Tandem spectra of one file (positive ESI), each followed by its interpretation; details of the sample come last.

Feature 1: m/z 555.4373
dominant | 208.1331 [C12H18NO2+] 236.1279 [C13H18NO3+] 254.1384 [C13H20NO4+]
intermediate | 163.1139 181.1223 [C11H17O2+] 190.1226 [C12H16NO+] 218.1171 237.1314 255.1421
minor | 107.0496 124.1139 162.1275 209.1397 366.2650
Tentative composition C31H59N2O6+. (p = 0.57). Eluted at 6.0 min.

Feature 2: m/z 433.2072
dominant | 155.0702 [C8H11O3+] 173.0810 [C8H13O4+] 433.2066 [precursor]
intermediate | 83.0505 111.0443 [C6H7O2+] 120.0825 156.0737 217.1072 [C10H17O5+] 389.1817 [C18H29O9+]
minor | 89.0607 127.0771 129.0561 149.0244 416.3683
[M+H]+ of C20H32O10; best candidate, uncertain: 1,4,7,14,17,20-hexaoxacyclohexacosane-8,13,21,26-tetrone, O=C1CCCCC(=O)OCCOCCOC(=O)CCCCC(=O)OCCOCCO1. Class: Carboxylic acids and derivatives. (p = 0.65). Eluted at 6.0 min.
Candidates for C20H32O10 [M+H]+, with the chance of each: 1,4,7,14,17,20-hexaoxacyclohexacosane-8,13,21,26-tetrone, O=C1CCCCC(=O)OCCOCCOC(=O)CCCCC(=O)OCCOCCO1 (0.65) | none of these (0.35)

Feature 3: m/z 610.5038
dominant | 81.0704 [C6H9+] 93.0703 [C7H9+] 95.0859 [C7H11+] 109.1015 [C8H13+] 149.1325 [C11H17+] 195.1380 [C12H19O2+] 277.2159 [C18H29O2+] 278.2192 295.2265 [C18H31O3+]
intermediate | 107.0858 [C8H11+] 121.1012 [C9H13+] 135.1168 [C10H15+] 189.1121 [C9H17O4+] 317.2084
C36H68NO6+; most likely C36H64O6 as [M+NH4]+. No structure assigned. (p = 0.75). Eluted at 6.0 min.

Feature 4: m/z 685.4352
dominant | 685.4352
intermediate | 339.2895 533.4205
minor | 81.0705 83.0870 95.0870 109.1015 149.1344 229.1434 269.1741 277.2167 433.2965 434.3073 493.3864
Composition C42H63NaO4P+; not identified further. This ion alone may not settle the call. Eluted at 6.0 min.

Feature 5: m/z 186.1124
dominant | 87.0446 [C4H7O2+] 101.0601 [C5H9O2+] 165.0106 186.1125 [precursor]
intermediate | 88.0221 118.9676 119.9754 121.9663 123.9662 146.0734 146.9980 147.0682 162.9925 164.9936
Composition C9H16NO3+; not identified further. This scan alone may not settle the call. (p = 0.97). Eluted at 6.0 min.

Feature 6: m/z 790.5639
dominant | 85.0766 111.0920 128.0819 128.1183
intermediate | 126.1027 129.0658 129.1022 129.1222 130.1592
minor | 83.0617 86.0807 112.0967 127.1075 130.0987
Low-mass fragments fit 130.1592 C8H20N+, 129.0658 C5H9N2O2+, 128.1183 C6H14N3+, 128.0819 C5H10N3O+, 126.1027 C6H12N3+, 111.0920 C6H11N2+, 85.0766 C4H9N2+. No formula scored well. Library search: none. Eluted at 6.0 min.

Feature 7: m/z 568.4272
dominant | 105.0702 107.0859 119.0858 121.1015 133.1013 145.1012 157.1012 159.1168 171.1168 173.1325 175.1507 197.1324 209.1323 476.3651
Low-mass fragments fit 173.1325 C13H17+, 171.1168 C13H15+, 159.1168 C12H15+, 157.1012 C12H13+, 145.1012 C11H13+, 133.1013 C10H13+, 121.1015 C9H13+, 119.0858 C9H11+, 107.0859 C8H11+, 105.0702 C8H9+. Ranked ion formulas (unconfirmed): C36H59NO2P+ 0.11. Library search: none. Eluted at 6.0 min.

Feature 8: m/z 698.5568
dominant | 81.0705 [C6H9+] 93.0704 [C7H9+] 95.0861 [C7H11+] 109.1015 [C8H13+] 229.1434 [C12H21O4+] 337.2737 [C21H37O3+] 491.3721 531.4047 532.4067
intermediate | 149.1327 [C11H17+] 173.1173 [C9H17O3+] 227.1273 338.2769 492.3743
Tentative composition C40H76NO8+. (p = 0.77). Eluted at 6.0 min.

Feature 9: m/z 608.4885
dominant | 81.0705 [C6H9+] 95.0860 [C7H11+] 99.0809 [C6H11O+] 109.1015 [C8H13+] 151.1117 [C10H15O+] 173.1175 [C9H17O3+] 195.1379 [C12H19O2+] 277.2160 [C18H29O2+] 293.2109 [C18H29O3+] 294.2143 295.2266 [C18H31O3+]
intermediate | 93.0703 [C7H9+] 149.1324 [C11H17+] 155.1066 [C9H15O2+]
Tentative composition C36H66NO6+. Eluted at 6.0 min.

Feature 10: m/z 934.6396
dominant | 83.0497 [C5H7O+] 107.0495 [C7H7O+ hydroxybenzyl] 163.1116 [C11H15O+] 219.1742 [C15H23O+ (piece *Cc1cc(C(C)(C)C)c(O)c(C(C)(C)C)c1)] 415.1747 [C23H27O7+] 416.1783 471.2373 [C27H35O7+] 527.2999 [C31H43O7+] 528.3032 563.2275 581.2372
intermediate | 149.0597 [C9H9O2+] 472.2407 675.3530
[M+NH4]+ of C56H84O10, probably CC(C)(C)c1cc(CCC(=O)OCC(CO)(COC(=O)CCc2cc(C(C)(C)C)c(O)c(C(C)(C)C)c2)COC(=O)CCc2cc(C(C)(C)C)c(O)c(C(C)(C)C)c2)cc(C(C)(C)C)c1O. (p = 0.75). Eluted at 6.1 min.
Candidates for C56H84O10 [M+NH4]+, with the chance of each: CC(C)(C)c1cc(CCC(=O)OCC(CO)(COC(=O)CCc2cc(C(C)(C)C)c(O)c(C(C)(C)C)c2)COC(=O)CCc2cc(C(C)(C)C)c(O)c(C(C)(C)C)c2)cc(C(C)(C)C)c1O (0.75) | none of these (0.25)

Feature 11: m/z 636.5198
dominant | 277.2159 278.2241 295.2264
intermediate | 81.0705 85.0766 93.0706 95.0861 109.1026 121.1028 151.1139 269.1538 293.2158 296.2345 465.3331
Low-mass fragments fit 95.0861 C7H11+, 93.0706 C7H9+, 85.0766 C4H9N2+, 81.0705 C6H9+. No formula scored well. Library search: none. Eluted at 6.1 min.

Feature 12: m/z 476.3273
dominant | 235.0516 [C12H12O3P+] 291.1142 [C16H20O3P+] 347.1768 [C20H28O3P+] 348.1803 403.2392 [C24H36O3P+]
intermediate | 292.1230 [C16H21O3P+•] 404.2435 459.3005 460.3135
minor | 87.0931 89.0608 95.0869 347.1377 447.3542
[M+NH4]+ of C28H43O3P; best candidate, uncertain: bis(2,4-ditert-butylphenyl) hydrogen phosphite, CC(C)(C)c1ccc(OP(O)Oc2ccc(C(C)(C)C)cc2C(C)(C)C)c(C(C)(C)C)c1. (p = 0.58). Eluted at 6.1 min.
Candidates for C28H43O3P [M+NH4]+, with the chance of each: bis(2,4-ditert-butylphenyl) hydrogen phosphite, CC(C)(C)c1ccc(OP(O)Oc2ccc(C(C)(C)C)cc2C(C)(C)C)c(C(C)(C)C)c1 (0.58) | none of these (0.42)

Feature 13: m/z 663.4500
dominant | 327.0776 383.1406 [C22H24O4P+] 439.2032 [C26H32O4P+] 495.2661 [C30H40O4P+] 496.2695 551.3278 [C34H48O4P+] 552.3326 607.3907 [C38H56O4P+]
intermediate | 95.0859 [C7H11+] 109.1028 337.2728 384.1434 440.2068 608.3929
[M+H]+ of C42H63O4P, probably Tris(2,4-di-tert-butylphenyl)phosphate, CC(C)(C)c1ccc(OP(=O)(Oc2ccc(C(C)(C)C)cc2C(C)(C)C)Oc2ccc(C(C)(C)C)cc2C(C)(C)C)c(C(C)(C)C)c1. Class: Organic phosphoric acids and derivatives. (p = 0.80). Eluted at 6.1 min.
Candidates for C42H63O4P [M+H]+, with the chance of each: Tris(2,4-di-tert-butylphenyl)phosphate, CC(C)(C)c1ccc(OP(=O)(Oc2ccc(C(C)(C)C)cc2C(C)(C)C)Oc2ccc(C(C)(C)C)cc2C(C)(C)C)c(C(C)(C)C)c1 (0.80) | none of these (0.20)

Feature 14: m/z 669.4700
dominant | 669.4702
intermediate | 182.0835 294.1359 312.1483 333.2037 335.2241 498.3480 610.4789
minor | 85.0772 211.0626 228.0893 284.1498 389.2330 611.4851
Tentative composition C39H66NaO7+. This ion alone may not settle the call. Eluted at 6.1 min.

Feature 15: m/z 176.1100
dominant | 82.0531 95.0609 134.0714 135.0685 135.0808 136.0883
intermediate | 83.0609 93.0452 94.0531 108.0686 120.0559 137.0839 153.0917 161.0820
No formula scored well. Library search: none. Eluted at 6.1 min.

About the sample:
Organism or sample type: Zea mays
Instrument: Q-Exactive
Study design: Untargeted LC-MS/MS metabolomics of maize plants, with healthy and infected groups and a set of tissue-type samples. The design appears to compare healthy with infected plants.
Sample metadata: method: Q-Exactive LC-MS/MS
Data set: 3D-Maize I
